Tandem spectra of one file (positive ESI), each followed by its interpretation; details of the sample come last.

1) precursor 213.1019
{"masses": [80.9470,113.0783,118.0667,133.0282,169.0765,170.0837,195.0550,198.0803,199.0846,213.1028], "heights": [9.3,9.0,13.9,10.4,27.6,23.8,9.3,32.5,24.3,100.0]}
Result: Ion formula probably C13H13N2O+. It comes off at 970 s.

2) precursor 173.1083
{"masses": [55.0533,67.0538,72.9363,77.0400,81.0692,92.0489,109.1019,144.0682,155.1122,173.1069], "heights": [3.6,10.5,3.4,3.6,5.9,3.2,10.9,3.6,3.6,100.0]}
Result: Ion formula probably C11H13N2+. A better scan would help confirm this. It comes off at 961 s.

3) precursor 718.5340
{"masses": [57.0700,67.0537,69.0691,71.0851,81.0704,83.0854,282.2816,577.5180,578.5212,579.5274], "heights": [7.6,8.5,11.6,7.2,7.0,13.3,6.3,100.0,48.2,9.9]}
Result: Fragments with one fitting formula: 83.0854 C6H11+, 81.0704 C6H9+, 71.0851 C5H11+, 67.0537 C5H7+, 57.0700 C4H9+. No formula scored well. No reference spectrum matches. It comes off at 989 s.

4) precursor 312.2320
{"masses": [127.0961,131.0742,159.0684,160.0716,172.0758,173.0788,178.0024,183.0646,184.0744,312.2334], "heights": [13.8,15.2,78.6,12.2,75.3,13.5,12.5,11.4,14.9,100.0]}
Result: C21H30NO+; most likely C21H29NO as [M+H]+. No structure assigned. It comes off at 988 s.

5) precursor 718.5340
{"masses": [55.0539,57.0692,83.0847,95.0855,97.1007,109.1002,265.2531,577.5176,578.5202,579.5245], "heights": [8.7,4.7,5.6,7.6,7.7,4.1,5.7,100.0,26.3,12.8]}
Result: Fragments with one fitting formula: 97.1007 C7H13+, 95.0855 C7H11+, 55.0539 C4H7+. No formula scored well. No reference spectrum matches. It comes off at 988 s.

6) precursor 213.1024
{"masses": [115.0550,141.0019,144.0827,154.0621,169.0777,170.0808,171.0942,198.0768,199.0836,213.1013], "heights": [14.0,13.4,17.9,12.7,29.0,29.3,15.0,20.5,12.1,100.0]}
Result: Composition C13H13N2O+; not identified further. Much of the strong signal is not assigned to this ion. It comes off at 982 s.

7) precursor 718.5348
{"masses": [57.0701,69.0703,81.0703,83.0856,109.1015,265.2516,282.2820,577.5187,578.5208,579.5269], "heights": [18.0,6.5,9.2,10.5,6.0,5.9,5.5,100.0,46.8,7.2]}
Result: Fragments with one fitting formula: 109.1015 C8H13+, 83.0856 C6H11+, 81.0703 C6H9+, 69.0703 C5H9+, 57.0701 C4H9+. No formula scored well. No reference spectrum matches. It comes off at 963 s.

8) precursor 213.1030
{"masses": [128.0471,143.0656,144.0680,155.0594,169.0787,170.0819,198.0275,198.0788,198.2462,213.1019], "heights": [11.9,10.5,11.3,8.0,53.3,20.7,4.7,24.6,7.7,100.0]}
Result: Composition C13H13N2O+; not identified further. A better scan would help confirm this. It comes off at 967 s.

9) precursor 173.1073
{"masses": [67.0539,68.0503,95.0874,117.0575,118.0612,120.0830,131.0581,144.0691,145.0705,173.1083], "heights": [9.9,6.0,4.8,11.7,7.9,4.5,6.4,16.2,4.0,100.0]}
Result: Composition C11H13N2+; not identified further. It comes off at 987 s.

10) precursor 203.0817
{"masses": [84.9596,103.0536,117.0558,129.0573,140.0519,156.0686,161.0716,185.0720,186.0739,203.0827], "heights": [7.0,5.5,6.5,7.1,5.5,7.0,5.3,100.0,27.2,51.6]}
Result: [M+H]+ of C11H10N2O2, probably Vasicinone, O=c1c2ccccc2nc2n1CCC2O. A better scan would help confirm this. (p = 0.83). It comes off at 980 s.
Chance of each structure for C11H10N2O2 [M+H]+: Vasicinone, O=c1c2ccccc2nc2n1CCC2O 0.83; not listed 0.17
Fragment ions: m/z 203.0827 C11H11N2O2+ precursor; m/z 185.0720 C11H9N2O+ (loss of H2O); m/z 161.0716 C9H9N2O+ (loss of C2H2O); m/z 103.0536 C8H7+

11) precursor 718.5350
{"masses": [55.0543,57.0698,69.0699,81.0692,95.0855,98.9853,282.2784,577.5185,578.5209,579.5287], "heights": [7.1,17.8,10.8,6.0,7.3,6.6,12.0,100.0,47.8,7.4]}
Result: Fragments with one fitting formula: 95.0855 C7H11+, 69.0699 C5H9+, 57.0698 C4H9+, 55.0543 C4H7+. No formula scored well. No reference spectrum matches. It comes off at 963 s.

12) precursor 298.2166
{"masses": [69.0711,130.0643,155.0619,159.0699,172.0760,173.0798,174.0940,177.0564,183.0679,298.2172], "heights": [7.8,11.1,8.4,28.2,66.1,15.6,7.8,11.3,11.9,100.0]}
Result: C20H28NO+; most likely C20H27NO as [M+H]+. No structure assigned. It comes off at 953 s.

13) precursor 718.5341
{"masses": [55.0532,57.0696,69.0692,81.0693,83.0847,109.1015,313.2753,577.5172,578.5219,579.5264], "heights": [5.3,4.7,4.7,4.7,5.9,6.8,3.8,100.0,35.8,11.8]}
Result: Losses from the precursor: C2H8NO4P to 577.5172. Fragments with one fitting formula: 109.1015 C8H13+. No formula scored well. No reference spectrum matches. It comes off at 976 s.

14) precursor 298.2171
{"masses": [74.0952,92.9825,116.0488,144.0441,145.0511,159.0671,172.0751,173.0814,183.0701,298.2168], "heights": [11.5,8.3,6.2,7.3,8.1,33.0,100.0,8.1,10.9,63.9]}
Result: Composition C20H28NO+; not identified further. A better scan would help confirm this. (p = 0.90). It comes off at 954 s.
Chance of each structure for C20H27NO [M+H]+: 2-[(Z)-undec-4-enyl]-1H-quinolin-4-one, CCCCCCC=CCCCc1cc(=O)c2ccccc2[nH]1 0.08; 2-[(Z)-dec-3-enyl]-1-methylquinolin-4-one, CCCCCCC=CCCc1cc(=O)c2ccccc2n1C 0.07; not listed 0.85
Fragment ions: m/z 298.2168 C20H28NO+ precursor; m/z 172.0751 C11H10NO+; m/z 159.0671 C10H9NO+•; m/z 144.0441 C9H6NO+; m/z 116.0488 C8H6N+

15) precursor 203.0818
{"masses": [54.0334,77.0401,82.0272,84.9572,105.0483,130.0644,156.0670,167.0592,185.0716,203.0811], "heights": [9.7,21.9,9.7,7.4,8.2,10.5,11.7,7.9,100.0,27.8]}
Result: [M+H]+ of C11H10N2O2, probably Vasicinone, O=c1c2ccccc2nc2n1CCC2O. A better scan would help confirm this. (p = 0.81). It comes off at 992 s.
Chance of each structure for C11H10N2O2 [M+H]+: Vasicinone, O=c1c2ccccc2nc2n1CCC2O 0.81; not listed 0.19
Fragment ions: m/z 203.0811 C11H11N2O2+ precursor; m/z 185.0716 C11H9N2O+ (loss of H2O); m/z 130.0644 C9H8N+ (loss of C2H3NO2); m/z 54.0334 C3H4N+

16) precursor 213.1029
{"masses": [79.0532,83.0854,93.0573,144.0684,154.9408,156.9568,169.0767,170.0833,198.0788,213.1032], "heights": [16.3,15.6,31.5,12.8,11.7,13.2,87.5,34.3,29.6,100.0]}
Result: C13H13N2O+; most likely C13H12N2O as [M+H]+. No structure assigned. (p = 0.90). It comes off at 981 s.
Chance of each structure for C13H12N2O [M+H]+: Harmine, COc1ccc2c(c1)[nH]c1c(C)nccc12 0.29; 6-Methoxyharman, COc1ccc2[nH]c3c(C)nccc3c2c1 0.10; not listed 0.61
Fragment ions: m/z 213.1032 C13H13N2O+ precursor; m/z 198.0788 C12H10N2O+•; m/z 170.0833 C11H10N2+•; m/z 169.0767 C11H9N2+ (loss of C2H4O); m/z 144.0684 C9H8N2+•; m/z 93.0573 C6H7N+•

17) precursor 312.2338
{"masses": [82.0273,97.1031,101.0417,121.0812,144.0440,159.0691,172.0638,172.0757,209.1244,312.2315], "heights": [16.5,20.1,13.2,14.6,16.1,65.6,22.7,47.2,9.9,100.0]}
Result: Composition C21H30NO+; not identified further. A better scan would help confirm this. It comes off at 986 s.

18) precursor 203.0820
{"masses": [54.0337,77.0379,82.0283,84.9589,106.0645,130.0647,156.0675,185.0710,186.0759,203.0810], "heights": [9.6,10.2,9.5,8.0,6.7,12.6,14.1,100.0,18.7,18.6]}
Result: [M+H]+ of C11H10N2O2, probably Vasicinone, O=c1c2ccccc2nc2n1CCC2O. A better scan would help confirm this. (p = 0.83). It comes off at 955 s.
Chance of each structure for C11H10N2O2 [M+H]+: Vasicinone, O=c1c2ccccc2nc2n1CCC2O 0.83; not listed 0.17
Fragment ions: m/z 203.0810 C11H11N2O2+ precursor; m/z 185.0710 C11H9N2O+ (loss of H2O); m/z 156.0675 C10H8N2+•; m/z 130.0647 C9H8N+ (loss of C2H3NO2); m/z 106.0645 C7H8N+ (loss of C4H3NO2); m/z 82.0283 C4H4NO+; m/z 77.0379 C6H5+ phenyl; m/z 54.0337 C3H4N+

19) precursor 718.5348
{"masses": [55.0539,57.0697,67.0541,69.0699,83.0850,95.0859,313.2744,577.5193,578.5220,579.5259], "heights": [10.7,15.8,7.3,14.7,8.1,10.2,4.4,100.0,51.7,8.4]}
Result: Fragments with one fitting formula: 95.0859 C7H11+, 83.0850 C6H11+, 69.0699 C5H9+, 67.0541 C5H7+, 57.0697 C4H9+, 55.0539 C4H7+. No formula scored well. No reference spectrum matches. It comes off at 989 s.

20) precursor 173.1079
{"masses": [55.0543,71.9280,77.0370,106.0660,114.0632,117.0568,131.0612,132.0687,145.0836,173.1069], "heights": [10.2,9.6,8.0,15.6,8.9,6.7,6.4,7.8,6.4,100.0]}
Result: Ion formula probably C11H13N2+. A better scan would help confirm this. (p = 0.87). It comes off at 987 s.
Fragment ions: m/z 173.1069 C11H13N2+ precursor; m/z 132.0687 C8H8N2+•; m/z 131.0612 C8H7N2+ (loss of C3H6); m/z 117.0568 C8H7N+•; m/z 106.0660 C7H8N+ (loss of C4H5N); m/z 55.0543 C4H7+

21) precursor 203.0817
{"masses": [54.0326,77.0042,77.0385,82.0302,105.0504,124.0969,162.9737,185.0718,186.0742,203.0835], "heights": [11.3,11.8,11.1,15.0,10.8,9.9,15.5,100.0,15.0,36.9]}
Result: [M+H]+ of C11H10N2O2; a weak lead is Vasicinone, O=c1c2ccccc2nc2n1CCC2O or something close to it. (p = 0.60). It comes off at 954 s.
Chance of each structure for C11H10N2O2 [M+H]+: Vasicinone, O=c1c2ccccc2nc2n1CCC2O 0.39; not listed 0.61
Fragment ions: m/z 203.0835 C11H11N2O2+ precursor; m/z 185.0718 C11H9N2O+ (loss of H2O); m/z 77.0385 C6H5+

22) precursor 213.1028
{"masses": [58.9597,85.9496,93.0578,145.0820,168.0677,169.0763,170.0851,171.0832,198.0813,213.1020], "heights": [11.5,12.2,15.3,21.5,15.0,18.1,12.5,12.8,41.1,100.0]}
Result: C13H13N2O+; most likely C13H12N2O as [M+H]+. No structure assigned. It comes off at 954 s.

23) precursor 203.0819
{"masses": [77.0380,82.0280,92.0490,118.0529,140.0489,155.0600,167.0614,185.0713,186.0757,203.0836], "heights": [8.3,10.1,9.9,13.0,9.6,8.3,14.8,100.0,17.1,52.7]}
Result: Losses from the precursor: H2O to 185.0713, 2 H2O to 167.0614. Tentative formulas, best first: C11H11N2O2+ (score 0.91, explains 42%). The first would be C11H10N2O2 as [M+H]+. Assuming C11H11N2O2+: peaks explained: 185.0713 C11H9N2O+, 167.0614 C11H7N2+, 155.0600 C10H7N2+, 140.0489 C10H6N+, 92.0490 C6H6N+, 82.0280 C4H4NO+, 77.0380 C6H5+. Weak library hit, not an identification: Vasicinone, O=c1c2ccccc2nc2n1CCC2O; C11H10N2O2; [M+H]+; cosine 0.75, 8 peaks. It comes off at 982 s.

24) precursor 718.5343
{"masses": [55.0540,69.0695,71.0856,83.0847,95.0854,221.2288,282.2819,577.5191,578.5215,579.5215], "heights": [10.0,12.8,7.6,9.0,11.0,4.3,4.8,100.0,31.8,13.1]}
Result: Fragments with one fitting formula: 95.0854 C7H11+, 71.0856 C5H11+, 69.0695 C5H9+, 55.0540 C4H7+. No formula scored well. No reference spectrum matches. It comes off at 977 s.

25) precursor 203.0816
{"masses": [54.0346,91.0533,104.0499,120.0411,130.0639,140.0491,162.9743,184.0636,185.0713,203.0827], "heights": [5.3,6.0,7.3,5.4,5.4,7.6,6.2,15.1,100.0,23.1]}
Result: Tentatively Vasicinone, O=c1c2ccccc2nc2n1CCC2O (C11H10N2O2, [M+H]+). (p = 0.63). It comes off at 993 s.
Chance of each structure for C11H10N2O2 [M+H]+: Vasicinone, O=c1c2ccccc2nc2n1CCC2O 0.63; not listed 0.37
Fragment ions: m/z 203.0827 C11H11N2O2+ precursor; m/z 185.0713 C11H9N2O+ (loss of H2O); m/z 184.0636 C11H8N2O+•; m/z 140.0491 C10H6N+ (loss of CH5NO2); m/z 104.0499 C7H6N+ (loss of C4H5NO2); m/z 54.0346 C3H4N+

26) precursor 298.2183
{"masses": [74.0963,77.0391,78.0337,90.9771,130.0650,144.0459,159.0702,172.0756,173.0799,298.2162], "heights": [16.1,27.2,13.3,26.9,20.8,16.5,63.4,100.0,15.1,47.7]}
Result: Fragments with one fitting formula: 130.0650 C9H8N+, 78.0337 C5H4N+, 77.0391 C6H5+, 74.0963 C4H12N+. Commonly read as 130.0650 (indole methylene), though other structures fit. No formula scored well. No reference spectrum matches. It comes off at 953 s.

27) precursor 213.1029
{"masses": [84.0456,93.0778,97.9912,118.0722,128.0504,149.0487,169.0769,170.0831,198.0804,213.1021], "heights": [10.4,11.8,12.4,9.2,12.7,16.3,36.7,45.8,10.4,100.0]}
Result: C13H13N2O+; most likely C13H12N2O as [M+H]+. No structure assigned. It comes off at 962 s.

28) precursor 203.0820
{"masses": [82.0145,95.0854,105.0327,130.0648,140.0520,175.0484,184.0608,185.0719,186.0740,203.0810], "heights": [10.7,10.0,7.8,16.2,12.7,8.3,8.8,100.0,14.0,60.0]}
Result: [M+H]+ of C11H10N2O2; a weak lead is Vasicinone, O=c1c2ccccc2nc2n1CCC2O or something close to it. Likely class: Diazanaphthalenes. A better scan would help confirm this. (p = 0.60). It comes off at 954 s.
Chance of each structure for C11H10N2O2 [M+H]+: Vasicinone, O=c1c2ccccc2nc2n1CCC2O 0.39; not listed 0.61
Fragment ions: m/z 203.0810 C11H11N2O2+ precursor; m/z 185.0719 C11H9N2O+ (loss of H2O); m/z 130.0648 C9H8N+ (loss of C2H3NO2); m/z 105.0327 C7H5O+ (loss of C4H6N2O)

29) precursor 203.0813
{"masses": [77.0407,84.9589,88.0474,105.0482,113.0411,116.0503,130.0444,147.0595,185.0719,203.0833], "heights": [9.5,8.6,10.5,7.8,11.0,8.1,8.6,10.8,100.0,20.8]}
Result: [M+H]+ of C11H10N2O2, probably Vasicinone, O=c1c2ccccc2nc2n1CCC2O. A better scan would help confirm this. (p = 0.83). It comes off at 981 s.
Chance of each structure for C11H10N2O2 [M+H]+: Vasicinone, O=c1c2ccccc2nc2n1CCC2O 0.83; not listed 0.17
Fragment ions: m/z 203.0833 C11H11N2O2+ precursor; m/z 185.0719 C11H9N2O+ (loss of H2O); m/z 116.0503 C8H6N+ (loss of C3H5NO2)

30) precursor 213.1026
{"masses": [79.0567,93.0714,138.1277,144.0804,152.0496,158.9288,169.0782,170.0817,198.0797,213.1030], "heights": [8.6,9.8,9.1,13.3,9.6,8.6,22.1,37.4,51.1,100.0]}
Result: Composition C13H13N2O+; not identified further. A better scan would help confirm this. It comes off at 980 s.

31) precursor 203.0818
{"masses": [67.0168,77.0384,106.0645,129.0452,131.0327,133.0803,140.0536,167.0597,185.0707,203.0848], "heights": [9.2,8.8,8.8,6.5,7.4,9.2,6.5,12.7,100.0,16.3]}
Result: [M+H]+ of C11H10N2O2, probably Vasicinone, O=c1c2ccccc2nc2n1CCC2O. Likely class: Diazanaphthalenes. (p = 0.71). It comes off at 982 s.
Chance of each structure for C11H10N2O2 [M+H]+: Vasicinone, O=c1c2ccccc2nc2n1CCC2O 0.71; not listed 0.29
Fragment ions: m/z 185.0707 C11H9N2O+ (loss of H2O); m/z 167.0597 C11H7N2+ (loss of 2 H2O); m/z 129.0452 C8H5N2+ (loss of C3H6O2); m/z 106.0645 C7H8N+ (loss of C4H3NO2); m/z 77.0384 C6H5+ phenyl

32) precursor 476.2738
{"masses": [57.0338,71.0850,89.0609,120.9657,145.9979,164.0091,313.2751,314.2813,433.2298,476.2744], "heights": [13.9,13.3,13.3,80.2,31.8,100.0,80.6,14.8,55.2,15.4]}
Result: Tentatively the lipid LPE 16:0 (C21H44NO7P, [M+Na]+). A better scan would help confirm this. (p = 0.54). It comes off at 980 s.
Fragment ions: m/z 476.2744 C21H44NNaO7P+ precursor; m/z 313.2751 C19H37O3+; m/z 164.0091 C2H8NNaO4P+; m/z 145.9979 C2H6NNaO3P+; m/z 71.0850 C5H11+; m/z 57.0338 C3H5O+

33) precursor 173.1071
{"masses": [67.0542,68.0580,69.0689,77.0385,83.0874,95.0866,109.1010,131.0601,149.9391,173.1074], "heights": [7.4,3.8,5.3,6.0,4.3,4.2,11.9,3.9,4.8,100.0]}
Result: Ion formula probably C11H13N2+. It comes off at 962 s.

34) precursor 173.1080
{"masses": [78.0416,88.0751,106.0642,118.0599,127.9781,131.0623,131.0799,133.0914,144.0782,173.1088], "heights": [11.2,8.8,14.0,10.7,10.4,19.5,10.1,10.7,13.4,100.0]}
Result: Ion formula probably C11H13N2+. A better scan would help confirm this. It comes off at 974 s.

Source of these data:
Species: Pseudomonas aeruginosa
Acquired on: timsTOF Pro
Material: bacterial cell pellet
Time: grown to OD600 about 2
Method: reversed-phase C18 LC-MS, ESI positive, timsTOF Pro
Medium: LB medium
Strain: isolate CH4528
Extract: methanol
Data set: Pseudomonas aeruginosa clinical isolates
